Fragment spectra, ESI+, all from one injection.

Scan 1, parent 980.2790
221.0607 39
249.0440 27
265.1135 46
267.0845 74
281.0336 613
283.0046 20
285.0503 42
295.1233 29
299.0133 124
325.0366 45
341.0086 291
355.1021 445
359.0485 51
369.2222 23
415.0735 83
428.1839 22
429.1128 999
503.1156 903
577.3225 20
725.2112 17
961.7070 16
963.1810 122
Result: Reads as siloxane background ion. A better scan would help confirm this. RT = 24.7 min

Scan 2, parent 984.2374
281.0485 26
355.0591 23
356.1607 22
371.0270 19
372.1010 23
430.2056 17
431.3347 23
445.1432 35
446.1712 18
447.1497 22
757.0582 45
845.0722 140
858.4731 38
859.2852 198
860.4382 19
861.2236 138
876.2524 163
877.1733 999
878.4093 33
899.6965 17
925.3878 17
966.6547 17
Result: Reads as siloxane background ion. A better scan would help confirm this. RT = 22.0 min

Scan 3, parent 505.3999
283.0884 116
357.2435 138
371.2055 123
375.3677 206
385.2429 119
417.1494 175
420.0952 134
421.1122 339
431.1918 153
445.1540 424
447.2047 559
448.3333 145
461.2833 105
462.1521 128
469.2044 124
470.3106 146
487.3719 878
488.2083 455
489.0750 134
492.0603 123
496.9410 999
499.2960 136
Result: Tentative composition C30H53N2O4+. A better scan would help confirm this. RT = 21.8 min

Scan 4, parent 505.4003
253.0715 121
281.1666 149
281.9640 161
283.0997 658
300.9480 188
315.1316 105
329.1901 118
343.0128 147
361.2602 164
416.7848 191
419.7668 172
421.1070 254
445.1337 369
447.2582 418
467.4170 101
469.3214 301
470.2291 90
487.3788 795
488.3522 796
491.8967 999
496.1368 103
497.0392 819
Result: Tentative composition C30H53N2O4+. A better scan would help confirm this. RT = 22.5 min

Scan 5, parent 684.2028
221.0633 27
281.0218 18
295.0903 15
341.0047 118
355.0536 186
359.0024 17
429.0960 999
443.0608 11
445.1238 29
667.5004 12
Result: Reads as siloxane background ion. A better scan would help confirm this. RT = 21.9 min

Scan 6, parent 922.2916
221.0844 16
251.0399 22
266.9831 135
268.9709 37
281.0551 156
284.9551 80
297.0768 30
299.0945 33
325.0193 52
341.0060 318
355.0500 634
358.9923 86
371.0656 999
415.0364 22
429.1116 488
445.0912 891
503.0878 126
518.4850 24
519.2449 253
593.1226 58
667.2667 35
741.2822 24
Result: Reads as siloxane background ion. A better scan would help confirm this. RT = 22.2 min

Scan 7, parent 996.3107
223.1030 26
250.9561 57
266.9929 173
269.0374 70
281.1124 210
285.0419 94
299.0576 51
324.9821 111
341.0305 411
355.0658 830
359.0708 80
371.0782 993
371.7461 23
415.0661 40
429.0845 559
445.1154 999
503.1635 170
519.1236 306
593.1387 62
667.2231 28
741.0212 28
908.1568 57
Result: Reads as siloxane background ion. A better scan would help confirm this. RT = 23.0 min

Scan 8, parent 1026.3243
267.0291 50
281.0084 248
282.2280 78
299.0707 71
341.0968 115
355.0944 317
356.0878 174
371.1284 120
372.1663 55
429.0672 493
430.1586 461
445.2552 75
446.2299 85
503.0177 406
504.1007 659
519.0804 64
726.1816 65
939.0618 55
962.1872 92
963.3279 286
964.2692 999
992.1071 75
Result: Reads as siloxane background ion. A better scan would help confirm this. RT = 22.1 min

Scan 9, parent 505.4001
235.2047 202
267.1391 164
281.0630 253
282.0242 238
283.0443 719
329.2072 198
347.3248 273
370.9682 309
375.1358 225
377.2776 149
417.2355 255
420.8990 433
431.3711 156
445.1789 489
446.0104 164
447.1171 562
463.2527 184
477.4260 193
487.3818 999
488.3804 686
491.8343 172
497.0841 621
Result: Tentative composition C30H53N2O4+. A better scan would help confirm this. RT = 23.2 min

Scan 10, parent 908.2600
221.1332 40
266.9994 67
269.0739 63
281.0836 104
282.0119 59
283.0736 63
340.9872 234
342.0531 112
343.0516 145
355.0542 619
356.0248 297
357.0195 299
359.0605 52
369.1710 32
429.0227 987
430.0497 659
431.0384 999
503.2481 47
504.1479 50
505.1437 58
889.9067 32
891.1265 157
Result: Reads as siloxane background ion. A better scan would help confirm this. RT = 24.2 min

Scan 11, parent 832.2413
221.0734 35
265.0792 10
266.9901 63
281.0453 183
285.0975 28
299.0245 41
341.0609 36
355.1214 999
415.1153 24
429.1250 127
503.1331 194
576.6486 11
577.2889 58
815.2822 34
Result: Reads as siloxane background ion. A better scan would help confirm this. RT = 23.6 min

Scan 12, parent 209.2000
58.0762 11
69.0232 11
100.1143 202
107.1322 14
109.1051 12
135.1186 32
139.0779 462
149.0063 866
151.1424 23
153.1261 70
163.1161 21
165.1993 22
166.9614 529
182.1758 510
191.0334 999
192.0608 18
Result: Tentative composition C13H25N2+. A better scan would help confirm this. Some main peaks are unassigned, so the spectrum may be mixed. RT = 24.9 min

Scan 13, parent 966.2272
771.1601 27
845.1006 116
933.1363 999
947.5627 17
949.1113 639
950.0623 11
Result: Reads as siloxane background ion. A better scan would help confirm this. RT = 23.3 min

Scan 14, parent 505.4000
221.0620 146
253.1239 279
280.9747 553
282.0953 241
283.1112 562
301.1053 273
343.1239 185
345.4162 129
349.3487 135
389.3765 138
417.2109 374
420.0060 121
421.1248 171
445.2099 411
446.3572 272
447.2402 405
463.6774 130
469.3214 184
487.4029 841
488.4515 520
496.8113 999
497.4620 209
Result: Tentative composition C30H53N2O4+. A better scan would help confirm this. Some main peaks are unassigned, so the spectrum may be mixed. RT = 24.9 min

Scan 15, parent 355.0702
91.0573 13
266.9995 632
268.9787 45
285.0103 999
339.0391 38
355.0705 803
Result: Reads as siloxane background ion. RT = 23.5 min

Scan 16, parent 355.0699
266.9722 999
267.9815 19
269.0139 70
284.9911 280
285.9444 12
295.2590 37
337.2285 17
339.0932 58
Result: Reads as siloxane background ion. A better scan would help confirm this. RT = 21.6 min

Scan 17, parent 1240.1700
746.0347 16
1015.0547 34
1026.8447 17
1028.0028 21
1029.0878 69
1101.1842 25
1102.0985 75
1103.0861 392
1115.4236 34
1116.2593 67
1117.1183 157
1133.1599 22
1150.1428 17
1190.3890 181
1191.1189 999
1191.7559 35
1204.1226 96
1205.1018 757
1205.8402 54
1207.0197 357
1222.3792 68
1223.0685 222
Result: The ion is C76H152N4NaO6+. This ion alone may not settle the call. RT = 22.1 min

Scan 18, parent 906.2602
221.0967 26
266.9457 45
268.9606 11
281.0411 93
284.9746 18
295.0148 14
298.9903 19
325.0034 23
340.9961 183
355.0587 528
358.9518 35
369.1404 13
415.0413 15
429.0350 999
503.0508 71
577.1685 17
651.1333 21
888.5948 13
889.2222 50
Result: Reads as siloxane background ion. A better scan would help confirm this. RT = 24.0 min

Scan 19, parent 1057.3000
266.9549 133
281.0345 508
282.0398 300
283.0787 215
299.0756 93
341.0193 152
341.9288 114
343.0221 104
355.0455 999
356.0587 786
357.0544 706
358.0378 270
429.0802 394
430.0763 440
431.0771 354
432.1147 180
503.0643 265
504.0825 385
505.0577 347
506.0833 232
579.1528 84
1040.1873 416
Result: Reads as siloxane background ion. A better scan would help confirm this. RT = 25.0 min

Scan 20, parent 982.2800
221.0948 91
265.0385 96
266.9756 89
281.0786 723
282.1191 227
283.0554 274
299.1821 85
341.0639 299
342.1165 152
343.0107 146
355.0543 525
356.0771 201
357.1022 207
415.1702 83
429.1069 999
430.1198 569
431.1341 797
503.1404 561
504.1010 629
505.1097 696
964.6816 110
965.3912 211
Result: Reads as siloxane background ion. A better scan would help confirm this. RT = 24.7 min

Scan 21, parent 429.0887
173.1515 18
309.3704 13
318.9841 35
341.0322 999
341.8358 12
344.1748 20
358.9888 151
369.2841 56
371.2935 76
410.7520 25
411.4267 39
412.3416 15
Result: Reads as siloxane background ion. A better scan would help confirm this. RT = 21.8 min

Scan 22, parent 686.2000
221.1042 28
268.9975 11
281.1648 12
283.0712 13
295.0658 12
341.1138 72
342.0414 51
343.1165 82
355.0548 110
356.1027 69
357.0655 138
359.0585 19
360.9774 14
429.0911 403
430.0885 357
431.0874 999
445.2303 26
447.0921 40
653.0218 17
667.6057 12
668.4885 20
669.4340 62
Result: Reads as siloxane background ion. A better scan would help confirm this. RT = 21.9 min

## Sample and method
Instrument: LTQ Velos ETD
Method: LC-MS/MS lipidomics, positive mode
Run type: blank
Project: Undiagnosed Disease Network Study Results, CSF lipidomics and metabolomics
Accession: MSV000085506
